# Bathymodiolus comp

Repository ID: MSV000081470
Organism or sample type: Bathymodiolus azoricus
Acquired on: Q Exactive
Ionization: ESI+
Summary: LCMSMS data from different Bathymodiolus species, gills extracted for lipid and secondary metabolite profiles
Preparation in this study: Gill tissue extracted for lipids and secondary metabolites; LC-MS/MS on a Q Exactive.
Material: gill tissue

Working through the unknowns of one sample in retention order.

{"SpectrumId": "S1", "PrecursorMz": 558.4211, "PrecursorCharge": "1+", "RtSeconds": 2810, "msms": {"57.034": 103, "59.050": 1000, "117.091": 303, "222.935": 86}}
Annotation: [M+NH4]+ of C27H56O10; best candidate, uncertain: PPG (9), CC(O)COC(C)COC(C)COC(C)COC(C)COC(C)COC(C)COC(C)COC(C)CO. Likely class: Organooxygen compounds.
Peak assignments: 117.091 = C6H13O2+; 59.050 = C3H7O+; 57.034 = C3H5O+
Candidates for C27H56O10 [M+NH4]+, with the chance of each: PPG (9), CC(O)COC(C)COC(C)COC(C)COC(C)COC(C)COC(C)COC(C)COC(C)CO: 57%; other: 43%

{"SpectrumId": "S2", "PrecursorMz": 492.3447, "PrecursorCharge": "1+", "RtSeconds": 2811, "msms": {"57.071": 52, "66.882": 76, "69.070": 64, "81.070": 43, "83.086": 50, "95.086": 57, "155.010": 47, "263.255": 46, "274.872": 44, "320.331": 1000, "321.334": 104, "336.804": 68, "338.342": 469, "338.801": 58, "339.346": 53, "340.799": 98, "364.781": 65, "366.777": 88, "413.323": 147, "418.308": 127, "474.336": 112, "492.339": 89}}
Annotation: Probably LPE O-20:2, C25H50NO6P, as [M+H]+.
Peak assignments: 474.336 = C25H49NO5P+ loss of H2O; 418.308 = C22H45NO4P+ loss of C3H6O2; 338.342 = C22H44NO+; 320.331 = C22H42N+; 155.010 = C3H8O5P+; 95.086 = C7H11+; 83.086 = C6H11+; 81.070 = C6H9+; 69.070 = C5H9+; 57.071 = C4H9+

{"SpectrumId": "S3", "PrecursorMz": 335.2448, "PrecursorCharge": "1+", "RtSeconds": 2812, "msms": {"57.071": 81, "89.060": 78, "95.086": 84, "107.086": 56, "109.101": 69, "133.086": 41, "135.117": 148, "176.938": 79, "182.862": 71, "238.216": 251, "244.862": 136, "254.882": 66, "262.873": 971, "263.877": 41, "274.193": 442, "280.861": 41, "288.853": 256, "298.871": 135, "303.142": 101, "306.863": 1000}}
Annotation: Small ions: 135.117 C10H15+, 109.101 C8H13+, 107.086 C8H11+, 95.086 C7H11+, 89.060 C4H9O2+, 57.071 C4H9+.

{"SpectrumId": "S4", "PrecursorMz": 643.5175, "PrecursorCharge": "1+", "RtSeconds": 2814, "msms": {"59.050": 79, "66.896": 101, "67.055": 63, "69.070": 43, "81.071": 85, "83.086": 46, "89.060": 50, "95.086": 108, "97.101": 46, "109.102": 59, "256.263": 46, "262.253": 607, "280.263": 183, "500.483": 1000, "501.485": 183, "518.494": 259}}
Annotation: Tentatively CCCCCCCCCC=CCCC=CC(O)C(COP(=O)(O)CCN)NC(=O)CCCCCCCCCCCCCCC or a related isomer (C36H71N2O5P, [M+H]+). Likely class: Sphingolipids.
Peak assignments: 518.494 = C34H64NO2+; 500.483 = C34H62NO+; 280.263 = C18H34NO+; 262.253 = C18H32N+; 109.102 = C8H13+; 97.101 = C7H13+; 95.086 = C7H11+; 83.086 = C6H11+; 81.071 = C6H9+; 69.070 = C5H9+; 67.055 = C5H7+; 59.050 = C3H7O+
Candidates for C36H71N2O5P [M+H]+, with the chance of each: CCCCCCCCCC=CCCC=CC(O)C(COP(=O)(O)CCN)NC(=O)CCCCCCCCCCCCCCC: 38%; other: 62%

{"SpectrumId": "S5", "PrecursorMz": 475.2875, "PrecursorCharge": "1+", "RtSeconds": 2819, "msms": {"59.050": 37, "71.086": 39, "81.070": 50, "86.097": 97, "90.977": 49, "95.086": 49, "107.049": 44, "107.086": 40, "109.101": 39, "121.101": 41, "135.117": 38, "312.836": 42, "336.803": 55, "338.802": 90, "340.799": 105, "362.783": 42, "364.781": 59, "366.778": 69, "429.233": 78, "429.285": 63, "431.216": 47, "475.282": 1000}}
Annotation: Small ions: 135.117 C10H15+, 121.101 C9H13+, 109.101 C8H13+, 107.086 C8H11+, 107.049 C7H7O+, 95.086 C7H11+, 86.097 C5H12N+, 81.070 C6H9+, 71.086 C5H11+, 59.050 C3H7O+.

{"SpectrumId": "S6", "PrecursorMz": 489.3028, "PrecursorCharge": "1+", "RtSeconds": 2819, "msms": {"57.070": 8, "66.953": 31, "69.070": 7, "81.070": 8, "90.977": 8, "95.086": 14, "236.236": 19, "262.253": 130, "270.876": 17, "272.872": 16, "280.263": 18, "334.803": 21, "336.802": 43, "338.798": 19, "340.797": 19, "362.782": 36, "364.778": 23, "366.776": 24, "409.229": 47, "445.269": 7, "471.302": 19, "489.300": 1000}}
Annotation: Small ions: 95.086 C7H11+, 81.070 C6H9+, 69.070 C5H9+, 57.070 C4H9+.

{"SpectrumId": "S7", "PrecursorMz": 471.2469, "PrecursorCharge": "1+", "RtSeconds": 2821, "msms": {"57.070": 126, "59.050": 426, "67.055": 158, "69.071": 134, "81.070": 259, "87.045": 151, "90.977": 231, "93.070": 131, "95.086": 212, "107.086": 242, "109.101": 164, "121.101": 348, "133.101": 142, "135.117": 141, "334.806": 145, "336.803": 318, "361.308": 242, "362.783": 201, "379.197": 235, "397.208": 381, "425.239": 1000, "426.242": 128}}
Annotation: Small ions: 135.117 C10H15+, 133.101 C10H13+, 121.101 C9H13+, 109.101 C8H13+, 107.086 C8H11+, 95.086 C7H11+, 93.070 C7H9+, 87.045 C4H7O2+, 81.070 C6H9+, 69.071 C5H9+, 67.055 C5H7+, 59.050 C3H7O+, 57.070 C4H9+.

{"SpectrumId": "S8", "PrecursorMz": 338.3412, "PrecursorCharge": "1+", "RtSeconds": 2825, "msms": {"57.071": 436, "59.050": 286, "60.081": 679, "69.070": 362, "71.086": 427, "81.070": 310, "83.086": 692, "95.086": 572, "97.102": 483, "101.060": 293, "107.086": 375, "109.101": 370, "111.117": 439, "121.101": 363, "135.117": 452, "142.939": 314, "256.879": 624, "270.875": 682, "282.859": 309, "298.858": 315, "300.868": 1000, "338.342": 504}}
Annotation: Ion formula C22H44NO+; adduct and structure open. May be an in-source fragment.
Peak assignments: 338.342 = precursor; 135.117 = C10H15+; 121.101 = C9H13+; 111.117 = C8H15+; 109.101 = C8H13+; 107.086 = C8H11+; 97.102 = C7H13+; 95.086 = C7H11+; 83.086 = C6H11+; 81.070 = C6H9+; 71.086 = C5H11+; 69.070 = C5H9+; 60.081 = C3H10N+; 59.050 = C3H7O+; 57.071 = C4H9+

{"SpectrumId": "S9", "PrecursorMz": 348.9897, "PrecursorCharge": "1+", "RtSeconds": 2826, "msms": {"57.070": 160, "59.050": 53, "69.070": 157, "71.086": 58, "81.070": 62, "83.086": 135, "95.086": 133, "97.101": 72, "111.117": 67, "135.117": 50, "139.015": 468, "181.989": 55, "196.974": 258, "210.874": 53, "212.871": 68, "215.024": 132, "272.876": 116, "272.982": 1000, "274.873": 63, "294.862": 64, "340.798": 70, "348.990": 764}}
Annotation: [M+Na]+ of C9H18Cl3O4P; probably Tris(1-chloro-2-propyl)phosphate, CC(CCl)OP(=O)(OC(C)CCl)OC(C)CCl or a near isomer. Likely class: Organic phosphoric acids and derivatives.
Peak assignments: 348.990 = precursor; 111.117 = C8H15+; 97.101 = C7H13+; 95.086 = C7H11+; 83.086 = C6H11+; 81.070 = C6H9+; 71.086 = C5H11+; 69.070 = C5H9+; 59.050 = C3H7O+; 57.070 = C4H9+
Candidates for C9H18Cl3O4P [M+Na]+, with the chance of each: Tris(1-chloro-2-propyl)phosphate, CC(CCl)OP(=O)(OC(C)CCl)OC(C)CCl: 29%; Tris(3-chloropropyl) phosphate, O=P(OCCCCl)(OCCCCl)OCCCCl: 5%; bis(1-chloropropan-2-yl) 2-chloropropyl phosphate, CC(Cl)COP(=O)(OC(C)CCl)OC(C)CCl: 4%; Tris(2-chloropropyl) phosphate, CC(Cl)COP(=O)(OCC(C)Cl)OCC(C)Cl: 3%; other: 59%

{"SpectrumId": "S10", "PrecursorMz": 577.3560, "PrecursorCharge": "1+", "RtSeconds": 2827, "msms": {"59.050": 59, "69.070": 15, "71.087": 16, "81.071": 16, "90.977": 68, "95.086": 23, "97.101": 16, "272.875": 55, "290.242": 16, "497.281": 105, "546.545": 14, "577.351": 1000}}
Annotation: Small ions: 97.101 C7H13+, 95.086 C7H11+, 81.071 C6H9+, 69.070 C5H9+, 59.050 C3H7O+.

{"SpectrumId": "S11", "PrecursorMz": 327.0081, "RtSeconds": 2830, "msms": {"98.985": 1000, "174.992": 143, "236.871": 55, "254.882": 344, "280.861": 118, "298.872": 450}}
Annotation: Tentative composition C9H19Cl3O4P+.

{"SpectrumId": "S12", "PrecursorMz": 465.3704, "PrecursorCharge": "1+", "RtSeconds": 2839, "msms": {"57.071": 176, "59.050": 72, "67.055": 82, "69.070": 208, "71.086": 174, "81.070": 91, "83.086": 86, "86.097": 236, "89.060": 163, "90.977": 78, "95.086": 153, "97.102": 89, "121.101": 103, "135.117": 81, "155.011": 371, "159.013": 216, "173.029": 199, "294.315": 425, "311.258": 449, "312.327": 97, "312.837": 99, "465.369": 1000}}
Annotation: Small ions: 135.117 C10H15+, 121.101 C9H13+, 97.102 C7H13+, 95.086 C7H11+, 89.060 C4H9O2+, 86.097 C5H12N+, 83.086 C6H11+, 81.070 C6H9+, 71.086 C5H11+, 69.070 C5H9+, 67.055 C5H7+, 59.050 C3H7O+, 57.071 C4H9+.

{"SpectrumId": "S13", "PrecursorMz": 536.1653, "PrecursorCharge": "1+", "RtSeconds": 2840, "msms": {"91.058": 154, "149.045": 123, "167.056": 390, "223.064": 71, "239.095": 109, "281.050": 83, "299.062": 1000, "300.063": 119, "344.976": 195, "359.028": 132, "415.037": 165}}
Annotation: Likely siloxane background ion.

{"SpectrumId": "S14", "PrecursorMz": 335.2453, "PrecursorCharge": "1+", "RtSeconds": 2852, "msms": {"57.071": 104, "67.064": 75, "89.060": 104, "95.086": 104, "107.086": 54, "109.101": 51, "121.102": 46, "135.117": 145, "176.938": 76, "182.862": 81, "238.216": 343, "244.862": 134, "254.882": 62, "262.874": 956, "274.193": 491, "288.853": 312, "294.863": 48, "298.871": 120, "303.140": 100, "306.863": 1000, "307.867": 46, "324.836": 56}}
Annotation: Small ions: 135.117 C10H15+, 109.101 C8H13+, 107.086 C8H11+, 95.086 C7H11+, 89.060 C4H9O2+, 57.071 C4H9+.

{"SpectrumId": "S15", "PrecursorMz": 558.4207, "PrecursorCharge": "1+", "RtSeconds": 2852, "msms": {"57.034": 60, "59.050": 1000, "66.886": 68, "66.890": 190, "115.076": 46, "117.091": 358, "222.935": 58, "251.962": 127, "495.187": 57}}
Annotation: Tentative composition C27H60NO10+. Another ion of the same compound would help confirm this.
Peak assignments: 117.091 = C6H13O2+; 115.076 = C6H11O2+; 59.050 = C3H7O+; 57.034 = C3H5O+

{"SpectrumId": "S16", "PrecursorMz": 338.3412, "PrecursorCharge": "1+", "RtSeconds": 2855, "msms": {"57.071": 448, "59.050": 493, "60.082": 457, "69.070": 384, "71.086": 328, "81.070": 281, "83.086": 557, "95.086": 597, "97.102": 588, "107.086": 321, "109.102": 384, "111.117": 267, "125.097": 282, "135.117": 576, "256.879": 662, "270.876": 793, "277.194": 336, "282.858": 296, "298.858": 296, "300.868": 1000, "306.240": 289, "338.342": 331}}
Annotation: Ion formula C22H44NO+; adduct and structure open. May be an in-source fragment.
Peak assignments: 338.342 = precursor; 135.117 = C10H15+; 125.097 = C8H13O+; 111.117 = C8H15+; 109.102 = C8H13+; 107.086 = C8H11+; 97.102 = C7H13+; 95.086 = C7H11+; 83.086 = C6H11+; 81.070 = C6H9+; 71.086 = C5H11+; 69.070 = C5H9+; 60.082 = C3H10N+; 59.050 = C3H7O+; 57.071 = C4H9+

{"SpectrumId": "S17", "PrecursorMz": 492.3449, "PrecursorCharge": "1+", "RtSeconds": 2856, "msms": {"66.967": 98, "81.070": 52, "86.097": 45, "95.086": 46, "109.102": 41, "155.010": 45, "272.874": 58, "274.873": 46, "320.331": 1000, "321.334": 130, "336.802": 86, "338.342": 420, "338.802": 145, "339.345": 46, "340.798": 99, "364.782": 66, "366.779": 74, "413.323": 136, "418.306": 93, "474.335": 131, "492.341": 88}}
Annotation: Probably LPE O-20:2, C25H50NO6P, as [M+H]+.
Peak assignments: 492.341 = precursor; 474.335 = C25H49NO5P+ loss of H2O; 338.342 = C22H44NO+; 320.331 = C22H42N+; 155.010 = C3H8O5P+; 109.102 = C8H13+; 95.086 = C7H11+; 86.097 = C5H12N+; 81.070 = C6H9+

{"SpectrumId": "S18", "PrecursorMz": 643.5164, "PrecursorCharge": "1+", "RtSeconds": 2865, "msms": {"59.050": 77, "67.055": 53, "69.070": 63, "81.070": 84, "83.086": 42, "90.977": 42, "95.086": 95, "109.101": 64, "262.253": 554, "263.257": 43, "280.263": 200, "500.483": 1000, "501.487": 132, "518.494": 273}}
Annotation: Tentatively CCCCCCCCCC=CCCC=CC(O)C(COP(=O)(O)CCN)NC(=O)CCCCCCCCCCCCCCC or a related isomer (C36H71N2O5P, [M+H]+). Likely class: Sphingolipids.
Peak assignments: 518.494 = C34H64NO2+; 500.483 = C34H62NO+; 280.263 = C18H34NO+; 262.253 = C18H32N+; 109.101 = C8H13+; 95.086 = C7H11+; 83.086 = C6H11+; 81.070 = C6H9+; 69.070 = C5H9+; 67.055 = C5H7+; 59.050 = C3H7O+
Candidates for C36H71N2O5P [M+H]+, with the chance of each: CCCCCCCCCC=CCCC=CC(O)C(COP(=O)(O)CCN)NC(=O)CCCCCCCCCCCCCCC: 38%; other: 62%

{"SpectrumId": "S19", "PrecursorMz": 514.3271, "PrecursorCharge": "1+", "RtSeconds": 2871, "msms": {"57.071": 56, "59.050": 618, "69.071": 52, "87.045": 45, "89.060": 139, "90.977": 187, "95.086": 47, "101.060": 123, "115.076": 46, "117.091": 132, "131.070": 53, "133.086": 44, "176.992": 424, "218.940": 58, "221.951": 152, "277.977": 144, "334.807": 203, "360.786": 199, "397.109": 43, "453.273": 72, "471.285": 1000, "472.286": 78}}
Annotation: Tentatively the lipid LPE O-20:2 (C25H50NO6P, [M+Na]+).
Peak assignments: 471.285 = C23H45NaO6P+ loss of C2H5N; 176.992 = C3H7NaO5P+; 131.070 = C6H11O3+; 117.091 = C6H13O2+; 115.076 = C6H11O2+; 101.060 = C5H9O2+; 95.086 = C7H11+; 87.045 = C4H7O2+; 69.071 = C5H9+; 59.050 = C3H7O+; 57.071 = C4H9+

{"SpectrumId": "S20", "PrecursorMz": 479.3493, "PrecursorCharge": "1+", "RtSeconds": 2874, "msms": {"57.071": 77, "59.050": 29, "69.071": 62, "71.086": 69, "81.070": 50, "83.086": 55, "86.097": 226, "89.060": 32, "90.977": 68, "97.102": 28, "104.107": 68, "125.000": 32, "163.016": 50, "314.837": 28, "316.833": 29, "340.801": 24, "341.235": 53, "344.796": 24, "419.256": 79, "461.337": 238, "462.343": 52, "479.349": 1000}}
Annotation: Small ions: 104.107 C5H14NO+, 97.102 C7H13+, 89.060 C4H9O2+, 86.097 C5H12N+, 83.086 C6H11+, 81.070 C6H9+, 71.086 C5H11+, 69.071 C5H9+, 59.050 C3H7O+, 57.071 C4H9+.

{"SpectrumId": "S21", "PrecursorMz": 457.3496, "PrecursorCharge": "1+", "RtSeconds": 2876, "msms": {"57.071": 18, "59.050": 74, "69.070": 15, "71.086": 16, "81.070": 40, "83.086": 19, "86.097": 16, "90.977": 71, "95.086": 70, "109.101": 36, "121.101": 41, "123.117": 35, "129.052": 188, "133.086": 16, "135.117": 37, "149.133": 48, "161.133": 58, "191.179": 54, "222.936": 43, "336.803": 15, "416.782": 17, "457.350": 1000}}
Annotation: Small ions: 161.133 C12H17+, 149.133 C11H17+, 135.117 C10H15+, 123.117 C9H15+, 121.101 C9H13+, 109.101 C8H13+, 95.086 C7H11+, 86.097 C5H12N+, 83.086 C6H11+, 81.070 C6H9+, 71.086 C5H11+, 69.070 C5H9+, 59.050 C3H7O+, 57.071 C4H9+.

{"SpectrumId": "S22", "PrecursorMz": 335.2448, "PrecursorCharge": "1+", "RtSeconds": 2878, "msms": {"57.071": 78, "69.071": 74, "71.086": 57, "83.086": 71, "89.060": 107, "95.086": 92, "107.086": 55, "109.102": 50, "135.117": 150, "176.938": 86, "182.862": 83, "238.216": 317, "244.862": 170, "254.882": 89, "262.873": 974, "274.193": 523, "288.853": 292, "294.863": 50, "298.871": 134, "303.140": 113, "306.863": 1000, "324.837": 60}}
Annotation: Small ions: 135.117 C10H15+, 109.102 C8H13+, 107.086 C8H11+, 95.086 C7H11+, 89.060 C4H9O2+, 83.086 C6H11+, 71.086 C5H11+, 69.071 C5H9+, 57.071 C4H9+.
